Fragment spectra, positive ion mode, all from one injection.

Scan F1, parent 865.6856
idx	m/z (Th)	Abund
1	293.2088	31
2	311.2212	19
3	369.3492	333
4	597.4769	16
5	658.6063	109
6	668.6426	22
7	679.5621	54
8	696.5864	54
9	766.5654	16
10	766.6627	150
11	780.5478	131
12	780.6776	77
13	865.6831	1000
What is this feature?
Ion formula probably C53H94NaO7+. RT 526 s.
Annotated peaks: 865.6831: C53H94NaO7+ (precursor); 311.2212: C18H31O4+

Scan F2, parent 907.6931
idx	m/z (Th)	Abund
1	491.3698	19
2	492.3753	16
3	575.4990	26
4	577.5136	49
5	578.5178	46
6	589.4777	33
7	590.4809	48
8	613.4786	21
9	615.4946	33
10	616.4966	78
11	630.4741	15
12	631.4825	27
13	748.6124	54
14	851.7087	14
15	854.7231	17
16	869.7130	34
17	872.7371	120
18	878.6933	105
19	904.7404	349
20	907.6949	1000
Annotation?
Composition C55H96NaO8+; not identified further. This ion alone may not settle the call. RT 526 s.

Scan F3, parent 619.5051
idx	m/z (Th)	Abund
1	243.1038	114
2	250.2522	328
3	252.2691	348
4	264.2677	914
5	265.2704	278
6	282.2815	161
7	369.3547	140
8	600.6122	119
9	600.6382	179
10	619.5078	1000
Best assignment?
Ion formula probably C34H71N2O5S+. RT 527 s.
Ranked candidates for C34H67NO5S [M+NH4]+: N-(hexadecanoyl)-deoxysphing-4-enine-1-sulfonate, CCCCCCCCCCCCCC=CC(O)C(CS(=O)(=O)O)NC(=O)CCCCCCCCCCCCCCC 0.39; something else 0.61
Annotated peaks: 619.5078: C34H71N2O5S+ (precursor); 369.3547: C24H49S+; 264.2677: C18H34N+; 252.2691: C17H34N+; 250.2522: C17H32N+; 243.1038: C12H19O3S+

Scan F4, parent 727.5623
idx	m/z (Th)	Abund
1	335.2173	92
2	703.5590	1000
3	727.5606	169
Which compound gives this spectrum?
Ion formula probably C47H76NaO4+. This ion alone may not settle the call. RT 528 s.

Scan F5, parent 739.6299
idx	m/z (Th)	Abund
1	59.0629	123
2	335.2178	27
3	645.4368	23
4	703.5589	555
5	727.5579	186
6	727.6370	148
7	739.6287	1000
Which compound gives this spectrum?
Ion formula probably C47H83N2O4+. This ion alone may not settle the call. RT 528 s.

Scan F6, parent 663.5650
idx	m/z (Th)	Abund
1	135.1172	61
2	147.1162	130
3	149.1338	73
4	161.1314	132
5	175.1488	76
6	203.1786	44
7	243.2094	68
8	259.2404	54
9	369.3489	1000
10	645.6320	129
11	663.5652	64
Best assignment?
Ion C45H75O3+, likely [M+H]+ of C45H74O3; structure open. RT 530 s.
Ranked candidates for C45H74O3 [M+H]+: CCCCCc1oc(CCCCCCC(=O)OC2CCC3(C)C(=CCC4C3CCC3(C)C(C(C)CCCC(C)C)CCC43)C2)c(C)c1C 0.14; something else 0.86
Annotated peaks: 663.5652: C45H75O3+ (precursor); 369.3489: C27H45+; 259.2404: C19H31+; 243.2094: C18H27+; 203.1786: C15H23+; 161.1314: C12H17+; 147.1162: C11H15+; 135.1172: C10H15+

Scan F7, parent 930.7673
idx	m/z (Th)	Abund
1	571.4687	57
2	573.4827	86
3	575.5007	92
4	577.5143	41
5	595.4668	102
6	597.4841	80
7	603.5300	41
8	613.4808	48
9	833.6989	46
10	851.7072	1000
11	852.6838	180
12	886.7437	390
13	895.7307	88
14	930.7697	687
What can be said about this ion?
Ion formula probably C57H102NO8+. What was isolated is the M+2 isotope of that ion. RT 531 s.

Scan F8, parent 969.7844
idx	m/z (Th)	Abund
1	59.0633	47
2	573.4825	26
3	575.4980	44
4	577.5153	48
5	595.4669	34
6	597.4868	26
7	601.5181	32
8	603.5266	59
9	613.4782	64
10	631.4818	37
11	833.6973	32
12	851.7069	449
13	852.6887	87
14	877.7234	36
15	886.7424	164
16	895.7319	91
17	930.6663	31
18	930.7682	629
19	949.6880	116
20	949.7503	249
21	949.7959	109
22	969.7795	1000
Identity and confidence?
Ion formula probably C62H106NaO6+. RT 532 s.

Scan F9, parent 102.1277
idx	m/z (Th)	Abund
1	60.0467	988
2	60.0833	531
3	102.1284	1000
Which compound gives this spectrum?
Ion formula probably C6H16N+. Some main peaks are unassigned, so the spectrum may be mixed. RT 532 s.

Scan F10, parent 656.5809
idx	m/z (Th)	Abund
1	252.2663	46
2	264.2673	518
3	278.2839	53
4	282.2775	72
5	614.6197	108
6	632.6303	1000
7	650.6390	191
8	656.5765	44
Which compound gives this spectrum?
Ion formula probably C39H78NO6+. Some main peaks are unassigned, so the spectrum may be mixed. RT 533 s.

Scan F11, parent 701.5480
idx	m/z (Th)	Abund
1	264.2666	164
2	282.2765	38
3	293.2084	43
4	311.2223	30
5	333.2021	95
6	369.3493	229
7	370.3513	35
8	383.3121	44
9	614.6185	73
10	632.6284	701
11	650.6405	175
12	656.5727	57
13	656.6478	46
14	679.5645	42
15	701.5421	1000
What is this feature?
Ion formula probably C45H74NaO4+. This ion alone may not settle the call. RT 533 s.

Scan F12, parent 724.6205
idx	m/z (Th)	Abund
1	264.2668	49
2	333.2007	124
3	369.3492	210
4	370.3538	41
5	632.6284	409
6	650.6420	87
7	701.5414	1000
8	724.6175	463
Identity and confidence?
Ion formula probably C47H82NO4+. This scan alone may not settle the call. Some main peaks are unassigned, so the spectrum may be mixed. RT 533 s.

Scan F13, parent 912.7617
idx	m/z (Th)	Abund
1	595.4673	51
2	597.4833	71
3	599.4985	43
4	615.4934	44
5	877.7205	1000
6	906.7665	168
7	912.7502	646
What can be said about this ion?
Ion formula probably C57H102NO7+. RT 534 s.
Annotated peaks: 877.7205: C57H97O6+ (loss of H2O + NH3); 615.4934: C39H67O5+; 599.4985: C39H67O4+; 597.4833: C39H65O4+; 595.4673: C39H63O4+

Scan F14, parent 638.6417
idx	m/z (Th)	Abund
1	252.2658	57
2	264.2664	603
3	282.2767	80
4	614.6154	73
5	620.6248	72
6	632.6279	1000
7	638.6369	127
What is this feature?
Ion formula probably C41H84NO3+. This scan alone may not settle the call. Some main peaks are unassigned, so the spectrum may be mixed. RT 535 s.

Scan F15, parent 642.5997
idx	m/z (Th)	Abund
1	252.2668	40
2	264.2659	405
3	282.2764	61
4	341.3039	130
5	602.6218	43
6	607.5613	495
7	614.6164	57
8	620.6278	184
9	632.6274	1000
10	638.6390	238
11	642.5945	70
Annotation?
Composition C39H80NO5+; not identified further. This scan alone may not settle the call. Some main peaks are unassigned, so the spectrum may be mixed. RT 536 s.

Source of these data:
Sample origin: Homo sapiens
Run details: material: plasma
Study: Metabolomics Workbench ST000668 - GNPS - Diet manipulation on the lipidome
